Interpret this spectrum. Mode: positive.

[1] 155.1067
81.0341 100 [C5H5O+ (loss of C4H10O)] / 53.0392 63 [C4H5+] / 127.0756 63 [C7H11O2+ (loss of C2H4)] / 85.0653 42 [C5H9O+ (loss of C4H6O)] / 93.0706 37 [C7H9+ (loss of C2H6O2)] /
65.0394 32 [C5H5+ (loss of C4H10O2)] / 109.0288 26 / 137.0601 22 / 113.0598 15 [C6H9O2+ (loss of C3H6)] / 153.0696 13
Best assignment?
Likely the lipid FA 8:2 methyl ester (C9H14O2, [M+H]+). Confidence 0.77.
